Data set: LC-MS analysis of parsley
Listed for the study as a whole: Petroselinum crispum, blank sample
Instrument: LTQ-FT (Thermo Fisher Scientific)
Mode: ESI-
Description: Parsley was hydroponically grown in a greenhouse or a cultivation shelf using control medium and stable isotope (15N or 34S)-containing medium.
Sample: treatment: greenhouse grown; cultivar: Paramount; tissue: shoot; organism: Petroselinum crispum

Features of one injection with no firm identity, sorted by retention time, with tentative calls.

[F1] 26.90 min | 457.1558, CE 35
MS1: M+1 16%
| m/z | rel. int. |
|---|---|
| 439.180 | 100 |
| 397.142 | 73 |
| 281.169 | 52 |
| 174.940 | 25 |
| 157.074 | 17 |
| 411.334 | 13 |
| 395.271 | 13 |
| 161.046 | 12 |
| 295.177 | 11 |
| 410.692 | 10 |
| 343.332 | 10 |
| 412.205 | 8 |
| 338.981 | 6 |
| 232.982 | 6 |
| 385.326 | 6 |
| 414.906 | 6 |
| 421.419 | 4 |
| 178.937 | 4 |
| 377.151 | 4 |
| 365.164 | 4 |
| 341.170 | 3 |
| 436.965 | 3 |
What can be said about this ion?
Tentative composition C17H29O14-. Much of the strong signal is not assigned to this ion.

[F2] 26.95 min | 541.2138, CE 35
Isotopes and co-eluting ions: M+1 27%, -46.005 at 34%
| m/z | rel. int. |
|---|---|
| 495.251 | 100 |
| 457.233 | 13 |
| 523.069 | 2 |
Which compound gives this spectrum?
Tentative composition C22H37O15-. This scan alone may not settle the call. Much of the strong signal is not assigned to this ion.

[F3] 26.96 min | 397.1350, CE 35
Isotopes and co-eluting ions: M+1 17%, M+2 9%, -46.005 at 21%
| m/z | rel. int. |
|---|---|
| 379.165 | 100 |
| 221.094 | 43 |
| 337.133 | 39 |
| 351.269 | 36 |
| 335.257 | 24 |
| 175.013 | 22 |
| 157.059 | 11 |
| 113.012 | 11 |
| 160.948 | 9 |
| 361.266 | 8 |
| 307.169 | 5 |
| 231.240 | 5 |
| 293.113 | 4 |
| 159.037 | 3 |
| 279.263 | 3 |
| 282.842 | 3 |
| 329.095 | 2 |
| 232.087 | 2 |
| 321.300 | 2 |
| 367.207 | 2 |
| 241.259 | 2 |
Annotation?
Tentative composition C15H25O12-. Another ion of the same compound would help confirm this. Much of the strong signal is not assigned to this ion.

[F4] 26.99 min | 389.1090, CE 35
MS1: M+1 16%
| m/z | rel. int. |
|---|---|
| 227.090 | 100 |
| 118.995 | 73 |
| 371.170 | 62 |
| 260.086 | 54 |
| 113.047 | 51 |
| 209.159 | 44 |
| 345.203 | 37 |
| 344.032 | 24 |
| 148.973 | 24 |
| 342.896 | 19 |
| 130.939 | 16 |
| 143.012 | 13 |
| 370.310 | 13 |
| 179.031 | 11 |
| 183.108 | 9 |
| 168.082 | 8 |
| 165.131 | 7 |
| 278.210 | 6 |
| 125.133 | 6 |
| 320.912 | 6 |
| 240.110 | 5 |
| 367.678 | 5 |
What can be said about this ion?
Unassigned.

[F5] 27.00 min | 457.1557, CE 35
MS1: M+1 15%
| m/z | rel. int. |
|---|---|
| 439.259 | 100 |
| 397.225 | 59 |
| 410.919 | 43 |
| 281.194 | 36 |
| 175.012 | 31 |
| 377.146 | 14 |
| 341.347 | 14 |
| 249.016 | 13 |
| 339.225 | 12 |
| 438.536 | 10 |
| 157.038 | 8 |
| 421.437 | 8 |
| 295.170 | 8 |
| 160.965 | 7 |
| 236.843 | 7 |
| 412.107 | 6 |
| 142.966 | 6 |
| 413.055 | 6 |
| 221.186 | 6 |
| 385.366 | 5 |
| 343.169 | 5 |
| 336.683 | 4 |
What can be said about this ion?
Tentative composition C17H29O14-. This scan alone may not settle the call. Much of the strong signal is not assigned to this ion.

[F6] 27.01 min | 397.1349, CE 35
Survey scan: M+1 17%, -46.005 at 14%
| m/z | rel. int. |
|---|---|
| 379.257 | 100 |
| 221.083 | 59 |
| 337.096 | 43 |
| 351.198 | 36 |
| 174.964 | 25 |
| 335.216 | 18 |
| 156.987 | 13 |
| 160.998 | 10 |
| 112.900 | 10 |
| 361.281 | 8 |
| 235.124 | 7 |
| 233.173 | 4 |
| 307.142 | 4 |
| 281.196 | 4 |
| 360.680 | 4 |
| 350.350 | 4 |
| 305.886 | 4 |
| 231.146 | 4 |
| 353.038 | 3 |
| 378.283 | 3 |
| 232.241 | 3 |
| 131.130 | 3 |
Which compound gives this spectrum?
Tentative composition C15H25O12-. Another ion of the same compound would help confirm this. Much of the strong signal is not assigned to this ion.

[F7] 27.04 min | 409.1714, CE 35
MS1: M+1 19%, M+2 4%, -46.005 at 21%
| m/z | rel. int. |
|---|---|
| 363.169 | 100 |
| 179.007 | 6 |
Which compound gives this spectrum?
Tentative composition C17H29O11-.

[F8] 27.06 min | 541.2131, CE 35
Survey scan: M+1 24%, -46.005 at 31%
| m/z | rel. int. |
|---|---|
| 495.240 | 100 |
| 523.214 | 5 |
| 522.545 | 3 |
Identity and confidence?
Formula candidates: C30H32F3N2O2S-, score 0.52.

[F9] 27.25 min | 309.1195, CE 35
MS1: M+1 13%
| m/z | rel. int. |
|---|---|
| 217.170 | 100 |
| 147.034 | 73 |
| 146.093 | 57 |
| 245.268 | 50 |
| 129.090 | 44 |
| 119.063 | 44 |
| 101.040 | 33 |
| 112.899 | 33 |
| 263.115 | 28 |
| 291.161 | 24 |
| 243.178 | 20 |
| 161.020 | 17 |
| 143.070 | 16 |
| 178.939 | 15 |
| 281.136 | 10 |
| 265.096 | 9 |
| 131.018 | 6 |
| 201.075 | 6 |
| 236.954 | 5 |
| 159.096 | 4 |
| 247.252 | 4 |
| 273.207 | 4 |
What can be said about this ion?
Neutral losses: CH2O2 to 263.115.

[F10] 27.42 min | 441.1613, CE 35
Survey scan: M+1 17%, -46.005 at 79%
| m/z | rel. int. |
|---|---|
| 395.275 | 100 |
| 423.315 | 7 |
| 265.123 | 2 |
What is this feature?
Tentative composition C17H29O13-. This scan alone may not settle the call. Much of the strong signal is not assigned to this ion.

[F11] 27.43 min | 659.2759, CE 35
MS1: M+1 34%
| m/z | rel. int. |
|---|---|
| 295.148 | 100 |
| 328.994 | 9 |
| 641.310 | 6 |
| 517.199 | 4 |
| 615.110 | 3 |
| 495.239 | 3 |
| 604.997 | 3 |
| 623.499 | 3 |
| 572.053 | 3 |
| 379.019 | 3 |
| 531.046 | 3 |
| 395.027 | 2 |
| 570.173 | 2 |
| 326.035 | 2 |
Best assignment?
Formula candidates: C38H41F2N2O4S-, score 0.45.

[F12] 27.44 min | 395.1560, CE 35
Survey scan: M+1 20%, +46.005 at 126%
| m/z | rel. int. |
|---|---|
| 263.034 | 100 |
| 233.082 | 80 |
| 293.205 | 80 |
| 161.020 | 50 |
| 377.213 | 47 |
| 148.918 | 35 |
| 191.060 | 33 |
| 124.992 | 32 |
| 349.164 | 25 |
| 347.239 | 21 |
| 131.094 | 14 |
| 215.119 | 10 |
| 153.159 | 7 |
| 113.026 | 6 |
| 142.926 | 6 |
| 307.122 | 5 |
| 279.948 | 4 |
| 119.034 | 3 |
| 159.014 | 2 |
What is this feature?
Tentative composition C16H27O11-. Another ion of the same compound would help confirm this. Much of the strong signal is not assigned to this ion.

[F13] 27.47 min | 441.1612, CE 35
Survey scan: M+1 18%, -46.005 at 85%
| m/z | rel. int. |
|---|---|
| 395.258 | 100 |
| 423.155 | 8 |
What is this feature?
Tentative composition C17H29O13-. This scan alone may not settle the call. Much of the strong signal is not assigned to this ion.

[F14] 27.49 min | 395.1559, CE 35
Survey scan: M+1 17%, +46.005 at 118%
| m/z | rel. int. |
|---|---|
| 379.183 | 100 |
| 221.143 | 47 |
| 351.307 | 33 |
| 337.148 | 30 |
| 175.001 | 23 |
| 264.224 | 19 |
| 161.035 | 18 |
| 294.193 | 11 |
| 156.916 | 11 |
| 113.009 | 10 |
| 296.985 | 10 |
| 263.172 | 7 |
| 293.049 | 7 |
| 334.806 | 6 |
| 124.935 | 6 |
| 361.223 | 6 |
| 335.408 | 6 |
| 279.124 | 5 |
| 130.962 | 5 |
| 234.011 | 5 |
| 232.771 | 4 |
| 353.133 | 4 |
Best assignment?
Tentative composition C16H27O11-. Another ion of the same compound would help confirm this. Much of the strong signal is not assigned to this ion.

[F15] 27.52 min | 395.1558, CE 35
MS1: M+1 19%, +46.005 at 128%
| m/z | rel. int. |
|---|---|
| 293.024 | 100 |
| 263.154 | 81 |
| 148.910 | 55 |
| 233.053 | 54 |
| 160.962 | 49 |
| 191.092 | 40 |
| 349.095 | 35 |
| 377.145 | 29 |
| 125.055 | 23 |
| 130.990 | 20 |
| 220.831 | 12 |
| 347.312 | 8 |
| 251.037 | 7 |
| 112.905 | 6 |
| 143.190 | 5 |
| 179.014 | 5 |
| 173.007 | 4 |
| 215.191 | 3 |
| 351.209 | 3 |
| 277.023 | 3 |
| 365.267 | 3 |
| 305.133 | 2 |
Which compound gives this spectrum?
Tentative composition C16H27O11-. Another ion of the same compound would help confirm this. Much of the strong signal is not assigned to this ion.

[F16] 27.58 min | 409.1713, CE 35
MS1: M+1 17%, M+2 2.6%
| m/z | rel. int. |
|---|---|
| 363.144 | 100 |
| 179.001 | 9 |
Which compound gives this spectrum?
Composition C17H29O11-; not identified further. This scan alone may not settle the call. Much of the strong signal is not assigned to this ion.

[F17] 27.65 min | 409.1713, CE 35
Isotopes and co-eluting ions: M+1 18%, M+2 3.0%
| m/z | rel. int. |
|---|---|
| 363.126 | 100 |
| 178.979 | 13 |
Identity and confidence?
Composition C17H29O11-; not identified further. This scan alone may not settle the call. Much of the strong signal is not assigned to this ion.

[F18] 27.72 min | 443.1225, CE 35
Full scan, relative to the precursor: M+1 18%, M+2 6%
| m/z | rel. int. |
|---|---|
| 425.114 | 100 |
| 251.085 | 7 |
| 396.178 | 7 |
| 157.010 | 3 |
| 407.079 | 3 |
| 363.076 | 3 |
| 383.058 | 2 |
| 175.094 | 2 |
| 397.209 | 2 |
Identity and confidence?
Formula candidates: C18H24N2O9P-, score 0.18.

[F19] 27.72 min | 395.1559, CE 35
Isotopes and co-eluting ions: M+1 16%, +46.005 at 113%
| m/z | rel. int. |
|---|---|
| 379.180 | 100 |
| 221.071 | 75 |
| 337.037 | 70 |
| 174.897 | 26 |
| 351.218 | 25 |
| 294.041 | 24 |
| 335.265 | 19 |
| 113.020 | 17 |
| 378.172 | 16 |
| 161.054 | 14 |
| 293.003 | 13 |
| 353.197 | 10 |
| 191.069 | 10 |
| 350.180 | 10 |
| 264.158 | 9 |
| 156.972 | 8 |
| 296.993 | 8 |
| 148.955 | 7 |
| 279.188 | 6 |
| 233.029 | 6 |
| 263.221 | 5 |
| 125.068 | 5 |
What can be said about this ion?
Tentative composition C16H27O11-. Much of the strong signal is not assigned to this ion.

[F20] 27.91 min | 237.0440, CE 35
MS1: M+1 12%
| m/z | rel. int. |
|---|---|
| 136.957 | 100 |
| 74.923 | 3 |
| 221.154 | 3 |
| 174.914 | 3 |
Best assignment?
Reads as inorganic or metal-containing ion. (p = 0.65)

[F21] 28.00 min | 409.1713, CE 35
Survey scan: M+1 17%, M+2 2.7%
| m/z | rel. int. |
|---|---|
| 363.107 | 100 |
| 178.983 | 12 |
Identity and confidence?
Composition C17H29O11-; not identified further. This scan alone may not settle the call. Much of the strong signal is not assigned to this ion.

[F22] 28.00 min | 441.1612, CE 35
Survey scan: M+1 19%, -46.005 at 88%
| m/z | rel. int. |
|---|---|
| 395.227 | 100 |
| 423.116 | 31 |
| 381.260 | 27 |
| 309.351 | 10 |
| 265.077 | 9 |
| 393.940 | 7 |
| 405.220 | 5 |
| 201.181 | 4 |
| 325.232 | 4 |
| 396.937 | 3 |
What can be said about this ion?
Tentative composition C17H29O13-. Another ion of the same compound would help confirm this. Much of the strong signal is not assigned to this ion.
